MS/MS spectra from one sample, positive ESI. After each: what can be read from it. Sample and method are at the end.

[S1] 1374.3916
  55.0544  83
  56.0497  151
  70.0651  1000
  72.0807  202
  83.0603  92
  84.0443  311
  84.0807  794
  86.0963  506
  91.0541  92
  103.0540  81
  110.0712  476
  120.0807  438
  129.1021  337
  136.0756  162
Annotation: Low-mass fragments fit 136.0756 C8H10NO+, 129.1021 C6H13N2O+, 120.0807 C8H10N+, 110.0712 C5H8N3+, 103.0540 C8H7+, 91.0541 C7H7+, 86.0963 C5H12N+, 84.0807 C5H10N+, 84.0443 C4H6NO+, 83.0603 C4H7N2+, 72.0807 C4H10N+, 70.0651 C4H8N+, 56.0497 C3H6N+, 55.0544 C4H7+. Formula: undetermined. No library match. tR 312 s.

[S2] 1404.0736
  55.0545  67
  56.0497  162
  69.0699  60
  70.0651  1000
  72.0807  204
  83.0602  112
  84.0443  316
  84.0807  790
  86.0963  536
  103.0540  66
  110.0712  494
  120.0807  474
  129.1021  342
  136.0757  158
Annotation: Low-mass fragments fit 136.0757 C8H10NO+, 129.1021 C6H13N2O+, 120.0807 C8H10N+, 110.0712 C5H8N3+, 103.0540 C8H7+, 86.0963 C5H12N+, 84.0807 C5H10N+, 84.0443 C4H6NO+, 83.0602 C4H7N2+, 72.0807 C4H10N+, 70.0651 C4H8N+, 69.0699 C5H9+, 56.0497 C3H6N+, 55.0545 C4H7+. Formula: undetermined. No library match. tR 312 s.

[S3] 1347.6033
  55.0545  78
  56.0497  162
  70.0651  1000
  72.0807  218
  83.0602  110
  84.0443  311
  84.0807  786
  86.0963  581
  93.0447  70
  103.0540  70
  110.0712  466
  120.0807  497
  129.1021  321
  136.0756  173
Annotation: Low-mass fragments fit 136.0756 C8H10NO+, 129.1021 C6H13N2O+, 120.0807 C8H10N+, 110.0712 C5H8N3+, 103.0540 C8H7+, 93.0447 C5H5N2+, 86.0963 C5H12N+, 84.0807 C5H10N+, 84.0443 C4H6NO+, 83.0602 C4H7N2+, 72.0807 C4H10N+, 70.0651 C4H8N+, 56.0497 C3H6N+, 55.0545 C4H7+. Formula: undetermined. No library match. tR 313 s.

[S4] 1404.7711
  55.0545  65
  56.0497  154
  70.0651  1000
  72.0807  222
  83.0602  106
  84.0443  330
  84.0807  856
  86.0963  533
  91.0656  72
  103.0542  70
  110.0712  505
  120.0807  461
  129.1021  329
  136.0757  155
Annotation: Low-mass fragments fit 136.0757 C8H10NO+, 129.1021 C6H13N2O+, 120.0807 C8H10N+, 110.0712 C5H8N3+, 103.0542 C8H7+, 86.0963 C5H12N+, 84.0807 C5H10N+, 84.0443 C4H6NO+, 83.0602 C4H7N2+, 72.0807 C4H10N+, 70.0651 C4H8N+, 56.0497 C3H6N+, 55.0545 C4H7+. Formula: undetermined. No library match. tR 312 s.

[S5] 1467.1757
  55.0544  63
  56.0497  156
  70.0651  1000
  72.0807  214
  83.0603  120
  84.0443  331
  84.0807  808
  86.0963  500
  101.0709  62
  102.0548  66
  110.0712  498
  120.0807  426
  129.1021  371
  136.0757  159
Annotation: Low-mass fragments fit 136.0757 C8H10NO+, 129.1021 C6H13N2O+, 120.0807 C8H10N+, 110.0712 C5H8N3+, 102.0548 C4H8NO2+, 101.0709 C4H9N2O+, 86.0963 C5H12N+, 84.0807 C5H10N+, 84.0443 C4H6NO+, 83.0603 C4H7N2+, 72.0807 C4H10N+, 70.0651 C4H8N+, 56.0497 C3H6N+, 55.0544 C4H7+. Formula: undetermined. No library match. tR 312 s.

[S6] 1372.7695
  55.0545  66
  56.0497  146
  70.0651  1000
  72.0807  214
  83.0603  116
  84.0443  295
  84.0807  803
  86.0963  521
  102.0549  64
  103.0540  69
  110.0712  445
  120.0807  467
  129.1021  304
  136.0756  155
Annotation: Low-mass fragments fit 136.0756 C8H10NO+, 129.1021 C6H13N2O+, 120.0807 C8H10N+, 110.0712 C5H8N3+, 103.0540 C8H7+, 102.0549 C4H8NO2+, 86.0963 C5H12N+, 84.0807 C5H10N+, 84.0443 C4H6NO+, 83.0603 C4H7N2+, 72.0807 C4H10N+, 70.0651 C4H8N+, 56.0497 C3H6N+, 55.0545 C4H7+. Formula: undetermined. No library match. tR 311 s.

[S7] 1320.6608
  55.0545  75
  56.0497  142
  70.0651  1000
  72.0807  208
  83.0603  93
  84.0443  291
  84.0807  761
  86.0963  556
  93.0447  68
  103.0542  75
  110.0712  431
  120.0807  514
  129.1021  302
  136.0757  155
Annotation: Low-mass fragments fit 136.0757 C8H10NO+, 129.1021 C6H13N2O+, 120.0807 C8H10N+, 110.0712 C5H8N3+, 103.0542 C8H7+, 93.0447 C5H5N2+, 86.0963 C5H12N+, 84.0807 C5H10N+, 84.0443 C4H6NO+, 83.0603 C4H7N2+, 72.0807 C4H10N+, 70.0651 C4H8N+, 56.0497 C3H6N+, 55.0545 C4H7+. Formula: undetermined. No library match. tR 313 s.

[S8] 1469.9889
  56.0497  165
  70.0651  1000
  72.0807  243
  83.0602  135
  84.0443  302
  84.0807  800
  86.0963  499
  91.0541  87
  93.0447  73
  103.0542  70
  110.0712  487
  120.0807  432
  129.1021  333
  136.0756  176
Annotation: Low-mass fragments fit 136.0756 C8H10NO+, 129.1021 C6H13N2O+, 120.0807 C8H10N+, 110.0712 C5H8N3+, 103.0542 C8H7+, 93.0447 C5H5N2+, 91.0541 C7H7+, 86.0963 C5H12N+, 84.0807 C5H10N+, 84.0443 C4H6NO+, 83.0602 C4H7N2+, 72.0807 C4H10N+, 70.0651 C4H8N+, 56.0497 C3H6N+. Formula: undetermined. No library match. tR 311 s.

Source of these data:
Organism or sample type: Mus musculus
Instrument: Q Exactive
Study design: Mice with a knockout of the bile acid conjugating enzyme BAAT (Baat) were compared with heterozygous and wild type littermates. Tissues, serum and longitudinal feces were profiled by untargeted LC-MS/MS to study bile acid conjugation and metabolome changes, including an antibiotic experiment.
Genotype: Baat knockout
Extract: 70% methanol
Material: blood serum
Title: BAAT knockout mouse metabolome
